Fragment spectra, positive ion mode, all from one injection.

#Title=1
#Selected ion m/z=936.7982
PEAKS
589.5145 [11]
591.5301 [4]
603.5292 [2]
615.5306 [7] C40H71O4+
617.5466 [2] C40H73O4+
623.5018 [2] C41H67O4+
637.5173 [4] C42H69O4+
639.5299 [5]
649.5157 [6] C43H69O4+
651.5286 [2]
854.7250 [3] C54H96NO6+
918.8532 [1]
919.7694 [10] C60H103O6+
936.7946 [100] precursor
The ion is C60H106NO6+. Likely class: Glycerolipids. (p = 0.99). RT 621 s.

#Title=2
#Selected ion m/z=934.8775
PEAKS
102.1286 [44]
577.5202 [3] C37H69O4+
605.5479 [6] C39H73O4+
625.5173 [4]
627.5270 [5]
934.8742 [100] precursor
Ion formula probably C59H116NO6+. (p = 0.75). RT 636 s.

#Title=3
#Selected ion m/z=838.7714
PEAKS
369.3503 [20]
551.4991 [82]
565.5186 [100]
Ion formula probably C52H102NO6+. RT 644 s.

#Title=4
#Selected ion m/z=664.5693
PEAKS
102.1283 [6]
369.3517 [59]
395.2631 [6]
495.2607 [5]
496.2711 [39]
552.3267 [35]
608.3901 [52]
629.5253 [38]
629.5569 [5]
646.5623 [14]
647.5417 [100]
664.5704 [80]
Precursor loses H2O to 646.5623. Low-mass fragments fit 102.1283 C6H16N+. RT 723 s.

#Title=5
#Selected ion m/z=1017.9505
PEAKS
88.1135 [14]
102.1273 [5] C6H16N+
671.6077 [9]
671.6298 [12]
671.6556 [7] C42H87O5+
672.6351 [49]
672.6495 [10] C41H86NO5+
683.5905 [10] C40H79N2O6+
719.6364 [5]
720.6420 [9] C44H84N2O5+•
957.7650 [15]
1000.8735 [28]
1000.9081 [15]
1017.9415 [100] precursor
Ion formula probably C64H125N2O6+. Another ion of the same compound would help confirm this. (p = 0.81). RT 670 s.

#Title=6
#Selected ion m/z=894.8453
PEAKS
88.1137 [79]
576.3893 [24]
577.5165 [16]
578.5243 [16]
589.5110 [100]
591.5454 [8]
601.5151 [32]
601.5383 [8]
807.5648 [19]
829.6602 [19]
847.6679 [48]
Ion formula probably C56H112NO6+. RT 636 s.

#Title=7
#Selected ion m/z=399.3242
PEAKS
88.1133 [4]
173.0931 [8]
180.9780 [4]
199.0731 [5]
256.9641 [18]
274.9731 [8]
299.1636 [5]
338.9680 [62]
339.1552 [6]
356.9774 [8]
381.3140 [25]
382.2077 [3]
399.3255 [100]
Precursor loses H2O to 381.3140. Low-mass fragments fit 88.1133 C5H14N+. RT 870 s.

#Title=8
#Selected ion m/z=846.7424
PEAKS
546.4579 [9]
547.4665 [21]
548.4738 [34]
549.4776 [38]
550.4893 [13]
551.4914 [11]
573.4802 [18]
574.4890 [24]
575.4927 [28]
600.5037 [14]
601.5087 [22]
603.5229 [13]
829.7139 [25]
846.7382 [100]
The ion is C53H98NO6+. What was isolated is the M+2 isotope of that ion. RT 600 s.

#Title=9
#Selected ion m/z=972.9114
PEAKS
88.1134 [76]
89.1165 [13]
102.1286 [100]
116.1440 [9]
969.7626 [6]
Low-mass fragments fit 116.1440 C7H18N+, 102.1286 C6H16N+. RT 632 s.

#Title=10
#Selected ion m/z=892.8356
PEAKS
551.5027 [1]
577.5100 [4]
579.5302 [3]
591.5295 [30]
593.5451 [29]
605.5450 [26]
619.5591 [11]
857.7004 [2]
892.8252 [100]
The ion is C56H110NO6+. This scan alone may not settle the call. RT 660 s.

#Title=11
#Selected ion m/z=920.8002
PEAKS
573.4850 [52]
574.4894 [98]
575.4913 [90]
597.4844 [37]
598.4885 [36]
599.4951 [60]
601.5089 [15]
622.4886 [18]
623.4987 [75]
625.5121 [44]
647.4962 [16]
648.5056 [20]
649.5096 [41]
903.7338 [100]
Ion formula probably C60H106NO5+. Another ion of the same compound would help confirm this. RT 596 s.

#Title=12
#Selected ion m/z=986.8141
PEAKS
88.1137 [40]
311.2429 [5]
387.2788 [6]
597.4800 [8]
623.4841 [7]
625.5212 [5] C41H69O4+
651.5168 [7]
651.5383 [11]
663.4828 [7]
671.4868 [5]
673.5123 [21]
675.5273 [100] C44H69NO4+•
822.6535 [6]
969.7520 [34]
Ion formula probably C64H108NO6+. Likely class: Glycerolipids. (p = 0.80). RT 584 s.

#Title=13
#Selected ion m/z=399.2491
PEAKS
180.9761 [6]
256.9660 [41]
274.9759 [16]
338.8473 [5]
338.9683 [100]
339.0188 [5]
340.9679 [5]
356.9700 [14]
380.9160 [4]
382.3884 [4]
Ion formula probably C18H40O7P+. Much of the strong signal is not assigned to this ion. RT 706 s.

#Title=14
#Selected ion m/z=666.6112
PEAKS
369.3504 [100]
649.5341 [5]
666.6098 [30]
Tentative formulas, best first: C45H80NO2+ (score 0.52, explains 68%). If right, neutral C45H76O2, [M+NH4]+. RT 840 s.

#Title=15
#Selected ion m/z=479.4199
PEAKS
88.1133 [100] C5H14N+
89.1171 [23]
[M+NH4]+ of C29H51NO3; probably CC(C)CCNC(=O)CCC(C)C1CCC2C3C(O)CC4CC(O)CCC4(C)C3CCC12C or a near isomer. Likely class: Steroids and steroid derivatives. (p = 0.75). RT 701 s.
Ranked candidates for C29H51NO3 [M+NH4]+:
CC(C)CCNC(=O)CCC(C)C1CCC2C3C(O)CC4CC(O)CCC4(C)C3CCC12C 0.35
not listed 0.65

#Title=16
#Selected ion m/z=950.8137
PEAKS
102.1281 [29]
597.4818 [3]
599.5068 [6] C39H67O4+
623.5098 [4] C37H69NO6+•
625.5130 [3]
639.5038 [4]
649.5324 [5] C39H71NO6+•
849.6917 [5] C55H93O6+
879.7416 [8] C57H99O6+
890.5934 [4]
901.7202 [4]
933.6914 [9]
933.7307 [6]
950.8018 [100]
Ion formula probably C61H108NO6+. Likely class: Glycerolipids. (p = 0.80). RT 583 s.

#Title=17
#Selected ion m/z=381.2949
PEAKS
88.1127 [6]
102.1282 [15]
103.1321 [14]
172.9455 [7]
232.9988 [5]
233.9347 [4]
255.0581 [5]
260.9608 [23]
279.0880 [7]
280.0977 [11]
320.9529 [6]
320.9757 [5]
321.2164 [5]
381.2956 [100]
Low-mass fragments fit 102.1282 C6H16N+, 88.1127 C5H14N+. RT 900 s.

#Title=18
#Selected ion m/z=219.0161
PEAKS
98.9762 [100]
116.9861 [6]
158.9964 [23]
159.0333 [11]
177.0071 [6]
Likely metal adduct ion. (p = 0.66). RT 1108 s.

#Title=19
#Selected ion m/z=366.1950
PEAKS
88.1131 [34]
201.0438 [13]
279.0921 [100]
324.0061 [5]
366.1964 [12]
Tentative formulas, best first: C25H24N3+ (score 0.22, explains 46%). Low-mass fragments fit 88.1131 C5H14N+. RT 884 s.

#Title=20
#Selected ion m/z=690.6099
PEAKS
369.3506 [100] C27H45+
673.5003 [13]
690.6120 [15] precursor
A weak lead: CE 20:4, C47H76O2, [M+NH4]+. (p = 0.67). RT 862 s.

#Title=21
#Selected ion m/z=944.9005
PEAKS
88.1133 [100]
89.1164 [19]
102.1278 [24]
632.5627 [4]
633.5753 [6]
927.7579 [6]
Low-mass fragments fit 102.1278 C6H16N+, 88.1133 C5H14N+. RT 617 s.

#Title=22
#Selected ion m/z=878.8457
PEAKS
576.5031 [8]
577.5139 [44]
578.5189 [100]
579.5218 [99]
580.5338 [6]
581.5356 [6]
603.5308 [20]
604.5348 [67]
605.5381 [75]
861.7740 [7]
Ion formula probably C56H112NO5+. Much of the strong signal is not assigned to this ion. RT 640 s.

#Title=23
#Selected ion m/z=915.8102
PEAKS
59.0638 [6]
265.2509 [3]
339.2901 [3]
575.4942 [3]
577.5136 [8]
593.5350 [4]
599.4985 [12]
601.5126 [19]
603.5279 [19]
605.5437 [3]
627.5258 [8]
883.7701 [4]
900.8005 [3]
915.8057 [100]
Ion formula probably C58H108NO6+. What was isolated is the M+1 isotope of that ion. RT 630 s.

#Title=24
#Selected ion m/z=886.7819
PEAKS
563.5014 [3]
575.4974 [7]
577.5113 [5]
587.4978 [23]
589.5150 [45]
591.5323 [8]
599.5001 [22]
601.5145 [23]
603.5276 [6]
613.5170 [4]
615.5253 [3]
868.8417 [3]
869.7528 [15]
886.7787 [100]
The ion is C56H104NO6+. RT 624 s.

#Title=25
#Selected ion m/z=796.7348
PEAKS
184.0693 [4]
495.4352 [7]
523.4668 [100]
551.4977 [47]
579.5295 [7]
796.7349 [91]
The ion is C49H98NO6+. This scan alone may not settle the call. Much of the strong signal is not assigned to this ion. RT 623 s.

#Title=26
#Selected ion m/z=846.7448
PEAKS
184.0735 [4] C9H12O4+•
263.2325 [5]
547.4736 [4] C35H63O4+
547.4932 [4] C32H67O6+
549.4811 [27]
549.5517 [3]
573.4891 [37] C37H65O4+
575.4999 [30] C37H67O4+
601.5145 [14]
661.6096 [7] C43H81O4+
759.5659 [14]
829.7125 [6]
829.7441 [5]
846.7515 [100] precursor
Ion formula probably C53H100NO6+. RT 679 s.

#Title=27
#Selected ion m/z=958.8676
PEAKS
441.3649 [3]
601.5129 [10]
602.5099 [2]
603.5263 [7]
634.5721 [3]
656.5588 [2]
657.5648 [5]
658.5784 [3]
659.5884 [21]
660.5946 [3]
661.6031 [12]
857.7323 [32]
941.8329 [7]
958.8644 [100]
The ion is C61H114NO6+. What was isolated is the M+2 isotope of that ion. RT 661 s.

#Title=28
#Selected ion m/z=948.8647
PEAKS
367.3372 [3] C27H43+
603.5367 [3] C39H71O4+
649.5877 [65] C45H77O2+
651.6038 [64] C45H79O2+
948.8694 [100] precursor
Likely formula C63H110O4 ([M+NH4]+, ion C63H114NO4+). (p = 0.73). RT 720 s.
Ranked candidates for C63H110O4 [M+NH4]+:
CCCCCC=CCC=CCCCCCCCC(=O)OC(CCCCCC)CCCCCCCCCCC(=O)OC1CCC2(C)C(=CCC3C2CCC2(C)C(C(C)CCCC(C)C)CCC32)C1 (in silico) 0.19
not listed 0.81

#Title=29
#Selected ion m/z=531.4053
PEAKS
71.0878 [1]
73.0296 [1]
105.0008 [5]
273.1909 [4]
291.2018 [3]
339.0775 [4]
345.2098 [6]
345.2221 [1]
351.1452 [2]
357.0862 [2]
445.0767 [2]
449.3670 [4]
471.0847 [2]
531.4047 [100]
[M+H]+ of C30H58O5S; probably CCCCCCCCCCCCOC(=O)CCSCCC(=O)OCCCCCCC(O)CCCCC or a near isomer. RT 1052 s.

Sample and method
Organism: Homo sapiens
Sample metadata: material: plasma; clinical group: metabolic syndrome; time: visit 3
Title: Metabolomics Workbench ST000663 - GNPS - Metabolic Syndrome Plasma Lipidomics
